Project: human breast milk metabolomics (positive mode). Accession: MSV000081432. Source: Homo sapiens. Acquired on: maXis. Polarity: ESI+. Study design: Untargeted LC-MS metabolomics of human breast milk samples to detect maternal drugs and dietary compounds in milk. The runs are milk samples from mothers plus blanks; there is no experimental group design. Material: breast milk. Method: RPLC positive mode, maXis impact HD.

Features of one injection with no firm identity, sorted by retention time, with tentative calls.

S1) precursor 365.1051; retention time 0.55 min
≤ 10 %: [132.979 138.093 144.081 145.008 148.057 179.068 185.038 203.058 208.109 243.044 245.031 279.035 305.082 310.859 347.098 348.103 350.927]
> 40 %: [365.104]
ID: Ion formula probably C12H22NaO11+. A better scan would help confirm this.

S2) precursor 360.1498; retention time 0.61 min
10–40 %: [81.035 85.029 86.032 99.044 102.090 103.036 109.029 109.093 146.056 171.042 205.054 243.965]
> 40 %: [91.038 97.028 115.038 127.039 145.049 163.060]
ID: Ion C12H26NO11+, likely [M+NH4]+ of C12H22O11; structure open.
Annotated peaks: m/z 81.035 C5H5O+; m/z 85.029 C4H5O2+; m/z 91.038 C3H7O3+; m/z 97.028 C5H5O2+; m/z 99.044 C5H7O2+; m/z 109.029 C6H5O2+; m/z 115.038 C5H7O3+; m/z 127.039 C6H7O3+; m/z 145.049 C6H9O4+; m/z 163.060 C6H11O5+

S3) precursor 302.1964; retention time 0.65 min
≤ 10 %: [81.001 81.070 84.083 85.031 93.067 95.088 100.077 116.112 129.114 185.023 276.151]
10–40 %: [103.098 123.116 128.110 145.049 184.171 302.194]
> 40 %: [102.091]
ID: Ion formula probably C15H28NO5+.
Annotated peaks: m/z 81.070 C6H9+; m/z 100.077 C5H10NO+; m/z 102.091 C5H12NO+; m/z 123.116 C9H15+; m/z 145.049 C6H9O4+; m/z 184.171 C11H22NO+; m/z 302.194 precursor
Candidates for C15H27NO5 [M+H]+, with the chance of each: CC1(C)CC(OC(=O)CCC(=O)O)CC(C)(C)N1CCO: 0.08; CCON1C(C)(C)CC(OC(=O)CCC(=O)O)CC1(C)C: 0.04; other: 0.88

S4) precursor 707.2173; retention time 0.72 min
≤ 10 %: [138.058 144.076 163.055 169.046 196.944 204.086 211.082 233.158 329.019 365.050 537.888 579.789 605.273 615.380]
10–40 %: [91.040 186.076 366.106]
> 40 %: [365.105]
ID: Ion formula probably C24H44NaO22+. A better scan would help confirm this.
Annotated peaks: m/z 91.040 C3H7O3+; m/z 163.055 C13H7+; m/z 169.046 C6H10NaO4+; m/z 211.082 C7H15O7+

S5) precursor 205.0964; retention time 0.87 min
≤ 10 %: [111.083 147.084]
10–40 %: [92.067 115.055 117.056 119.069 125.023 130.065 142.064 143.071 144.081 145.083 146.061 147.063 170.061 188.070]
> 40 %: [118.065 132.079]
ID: [M+H]+ of C11H12N2O2; best candidate, uncertain: Tryptophan, NC(Cc1c[nH]c2ccccc12)C(=O)O. Likely class: Indoles and derivatives.
Annotated peaks: m/z 115.055 C9H7+; m/z 118.065 C8H8N+; m/z 130.065 C9H8N+; m/z 142.064 C10H8N+; m/z 144.081 C10H10N+; m/z 146.061 C9H8NO+; m/z 170.061 C11H8NO+; m/z 188.070 C11H10NO2+
Candidates for C11H12N2O2 [M+H]+, with the chance of each: Tryptophan, NC(Cc1c[nH]c2ccccc12)C(=O)O: 0.68; other: 0.32

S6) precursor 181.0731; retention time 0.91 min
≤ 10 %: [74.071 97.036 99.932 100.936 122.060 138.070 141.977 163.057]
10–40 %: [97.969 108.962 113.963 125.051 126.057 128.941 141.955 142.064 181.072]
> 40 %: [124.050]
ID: Ion C7H9N4O2+, likely [M+H]+ of C7H8N4O2; structure open.
Annotated peaks: m/z 124.050 C5H6N3O+; m/z 181.072 precursor
Candidates for C7H8N4O2 [M+H]+, with the chance of each: Paraxanthine, Cn1c(O)nc2ncn(C)c2c1=O: 0.17; Theophylline, Cn1c(=O)c2[nH]cnc2n(C)c1=O: 0.13; Theobromine, Cn1cnc2c1c(=O)[nH]c(=O)n2C: 0.08; other: 0.62

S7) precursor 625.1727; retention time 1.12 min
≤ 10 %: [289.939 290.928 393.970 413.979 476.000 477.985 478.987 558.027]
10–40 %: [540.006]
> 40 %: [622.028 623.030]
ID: Ion formula C28H33O16+; adduct and structure open. Some main peaks are unassigned, so the spectrum may be mixed.

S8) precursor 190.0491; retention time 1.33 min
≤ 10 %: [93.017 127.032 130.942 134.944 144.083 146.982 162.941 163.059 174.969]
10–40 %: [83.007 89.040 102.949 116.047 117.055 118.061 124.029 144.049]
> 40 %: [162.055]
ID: Ion C10H8NO3+, likely [M+H]+ of C10H7NO3; structure open.
Annotated peaks: m/z 89.040 C7H5+; m/z 162.055 C9H8NO2+
Candidates for C10H7NO3 [M+H]+, with the chance of each: Kynurenic acid, O=C(O)c1cc(=O)c2ccccc2[nH]1: 0.33; 8-hydroxy-2-quinolinecarboxylic acid, O=C(O)c1ccc2cccc(O)c2n1: 0.04; other: 0.63

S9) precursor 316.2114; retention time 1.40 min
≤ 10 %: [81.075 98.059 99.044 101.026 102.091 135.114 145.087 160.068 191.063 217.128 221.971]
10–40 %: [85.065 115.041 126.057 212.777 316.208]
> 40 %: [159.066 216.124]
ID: Ion formula probably C16H30NO5+.
Annotated peaks: m/z 85.065 C5H9O+; m/z 98.059 C5H8NO+; m/z 99.044 C5H7O2+; m/z 102.091 C5H12NO+; m/z 145.087 C7H13O3+; m/z 159.066 C7H11O4+; m/z 216.124 C10H18NO4+
Candidates for C16H29NO5 [M+H]+, with the chance of each: COC(=O)CCC(=O)OCCN1C(C)(C)CC(O)CC1(C)C: 0.44; C=C(CC(=O)OC)OOCCN1C(C)(C)CC(O)CC1(C)C: 0.10; other: 0.46

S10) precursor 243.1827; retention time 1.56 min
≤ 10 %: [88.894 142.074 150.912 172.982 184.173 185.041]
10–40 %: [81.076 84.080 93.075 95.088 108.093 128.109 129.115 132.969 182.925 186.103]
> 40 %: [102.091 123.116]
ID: Low-mass fragments fit 128.109 C7H14NO+, 84.080 C5H10N+. Commonly read as 84.080 (lysine or pipecolate immonium), though other structures fit. Tentative formulas, best first: C11H23N4O2+ 0.08.

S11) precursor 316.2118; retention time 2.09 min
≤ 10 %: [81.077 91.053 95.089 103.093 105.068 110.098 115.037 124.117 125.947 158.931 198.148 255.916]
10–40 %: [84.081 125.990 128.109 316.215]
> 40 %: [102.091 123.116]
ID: [M+H]+ of C16H29NO5; best candidate, uncertain: COC(=O)CCC(=O)OCCN1C(C)(C)CC(O)CC1(C)C. A better scan would help confirm this.
Annotated peaks: m/z 84.081 C5H10N+; m/z 91.053 C7H7+; m/z 102.091 C5H12NO+; m/z 110.098 C7H12N+; m/z 123.116 C9H15+; m/z 198.148 C11H20NO2+; m/z 316.215 precursor
Candidates for C16H29NO5 [M+H]+, with the chance of each: COC(=O)CCC(=O)OCCN1C(C)(C)CC(O)CC1(C)C: 0.56; C=C(CC(=O)OC)OOCCN1C(C)(C)CC(O)CC1(C)C: 0.03; other: 0.41

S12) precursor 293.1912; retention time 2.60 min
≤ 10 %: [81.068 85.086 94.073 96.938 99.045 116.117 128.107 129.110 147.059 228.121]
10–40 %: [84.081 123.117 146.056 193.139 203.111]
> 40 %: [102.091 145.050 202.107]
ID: Low-mass fragments fit 116.117 C5H14N3+, 84.081 C5H10N+. Commonly read as 84.081 (lysine or pipecolate immonium), though other structures fit.

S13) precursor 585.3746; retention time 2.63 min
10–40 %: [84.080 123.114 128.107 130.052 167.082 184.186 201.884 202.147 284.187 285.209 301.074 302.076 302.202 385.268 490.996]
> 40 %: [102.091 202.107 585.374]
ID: Ion formula probably C30H53N2O9+. A better scan would help confirm this.
Annotated peaks: m/z 84.080 C5H10N+; m/z 102.091 C5H12NO+; m/z 128.107 C7H14NO+; m/z 130.052 C5H8NO3+; m/z 167.082 C8H11N2O2+; m/z 202.107 C9H16NO4+; m/z 284.187 C15H26NO4+; m/z 385.268 C20H37N2O5+; m/z 585.374 precursor

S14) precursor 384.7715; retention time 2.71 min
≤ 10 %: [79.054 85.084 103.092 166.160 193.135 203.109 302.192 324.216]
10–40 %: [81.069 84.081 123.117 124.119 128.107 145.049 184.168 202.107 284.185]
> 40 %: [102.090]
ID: Low-mass fragments fit 166.160 C11H20N+, 84.081 C5H10N+.

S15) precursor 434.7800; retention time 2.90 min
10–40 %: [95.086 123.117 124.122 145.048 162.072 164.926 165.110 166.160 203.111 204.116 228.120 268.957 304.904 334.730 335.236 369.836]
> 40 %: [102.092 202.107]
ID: Low-mass fragments fit 166.160 C11H20N+, 123.117 C9H15+, 95.086 C7H11+.

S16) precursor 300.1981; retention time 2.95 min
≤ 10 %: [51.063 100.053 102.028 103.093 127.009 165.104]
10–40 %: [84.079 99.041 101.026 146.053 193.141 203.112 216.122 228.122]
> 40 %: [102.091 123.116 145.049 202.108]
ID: Probably not a sample metabolite as such: magnesium adduct ion, MgC12H31NO4Na+.

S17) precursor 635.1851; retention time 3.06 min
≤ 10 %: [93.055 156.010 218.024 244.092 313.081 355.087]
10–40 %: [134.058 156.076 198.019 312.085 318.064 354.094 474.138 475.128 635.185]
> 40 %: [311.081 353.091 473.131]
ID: [M+H]+ of C24H34N4O14S; probably COc1cc(NS(=O)(=O)c2ccc(NC3OC(CO)C(OC4OC(CO)C(O)C(O)C4O)C(O)C3O)cc2)nc(OC)n1 or a near isomer.
Annotated peaks: m/z 93.055 C3H9O3+; m/z 156.076 C6H10N3O2+; m/z 635.185 precursor
Candidates for C24H34N4O14S [M+H]+, with the chance of each: COc1cc(NS(=O)(=O)c2ccc(NC3OC(CO)C(OC4OC(CO)C(O)C(O)C4O)C(O)C3O)cc2)nc(OC)n1: 0.72; other: 0.28

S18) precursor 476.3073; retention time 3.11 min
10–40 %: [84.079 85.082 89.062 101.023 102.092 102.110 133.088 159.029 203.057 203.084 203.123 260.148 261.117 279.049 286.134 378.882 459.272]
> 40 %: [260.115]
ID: Ion formula probably C20H46NO11+. A better scan would help confirm this.
Annotated peaks: m/z 101.023 C4H5O3+; m/z 159.029 C6H7O5+; m/z 203.057 C8H11O6+; m/z 260.115 C11H18NO6+; m/z 260.148 C12H22NO5+

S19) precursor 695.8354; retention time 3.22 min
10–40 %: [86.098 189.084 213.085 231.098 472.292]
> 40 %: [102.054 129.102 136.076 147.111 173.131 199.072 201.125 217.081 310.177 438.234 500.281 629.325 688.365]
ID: Low-mass fragments fit 102.054 C4H8NO2+, 86.098 C5H12N+. Commonly read as 86.098 (leucine or isoleucine immonium), though other structures fit.

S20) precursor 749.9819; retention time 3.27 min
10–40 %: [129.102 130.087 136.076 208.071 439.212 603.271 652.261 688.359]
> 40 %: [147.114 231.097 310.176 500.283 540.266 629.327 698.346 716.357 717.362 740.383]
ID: No annotation.

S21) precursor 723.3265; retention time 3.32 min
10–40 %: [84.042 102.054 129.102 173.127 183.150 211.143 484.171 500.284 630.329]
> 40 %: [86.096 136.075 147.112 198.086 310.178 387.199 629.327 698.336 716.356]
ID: Low-mass fragments fit 102.054 C4H8NO2+, 86.096 C5H12N+. Commonly read as 86.096 (leucine or isoleucine immonium), though other structures fit.

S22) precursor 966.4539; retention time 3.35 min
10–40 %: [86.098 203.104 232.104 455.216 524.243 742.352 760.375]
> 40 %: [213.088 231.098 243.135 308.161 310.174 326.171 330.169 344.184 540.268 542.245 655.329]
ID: Low-mass fragments fit 86.098 C5H12N+. Commonly read as 86.098 (leucine or isoleucine immonium), though other structures fit.

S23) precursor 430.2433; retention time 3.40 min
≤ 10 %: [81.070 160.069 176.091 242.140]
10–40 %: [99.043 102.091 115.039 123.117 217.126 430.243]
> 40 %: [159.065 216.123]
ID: [M+H]+ of C21H35NO8, probably COC(=O)CCC(=O)OCCN1C(C)(C)CC(OC(=O)CCC(=O)OC)CC1(C)C.
Annotated peaks: m/z 81.070 C6H9+; m/z 99.043 C5H7O2+; m/z 102.091 C5H12NO+; m/z 115.039 C5H7O3+ (*C(=O)CCC(=O)OC); m/z 123.117 C9H15+; m/z 159.065 C7H11O4+ (*CCOC(=O)CCC(=O)OC); m/z 176.091 C7H14NO4+; m/z 216.123 C10H18NO4+; m/z 242.140 C12H20NO4+; m/z 430.243 precursor
Candidates for C21H35NO8 [M+H]+, with the chance of each: COC(=O)CCC(=O)OCCN1C(C)(C)CC(OC(=O)CCC(=O)OC)CC1(C)C: 0.77; other: 0.23

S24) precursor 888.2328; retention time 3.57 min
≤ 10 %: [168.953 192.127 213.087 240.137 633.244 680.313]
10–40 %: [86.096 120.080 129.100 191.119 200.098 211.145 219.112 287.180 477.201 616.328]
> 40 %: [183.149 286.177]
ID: Low-mass fragments fit 86.096 C5H12N+.

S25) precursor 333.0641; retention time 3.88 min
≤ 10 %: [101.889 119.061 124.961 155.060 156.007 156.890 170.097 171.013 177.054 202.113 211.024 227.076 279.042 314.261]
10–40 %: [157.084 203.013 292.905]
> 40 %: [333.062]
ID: Ion formula C12H14N4NaO4S+; adduct and structure open. Another ion of the same compound would help confirm this.
Annotated peaks: m/z 119.061 C7H7N2+; m/z 333.062 precursor
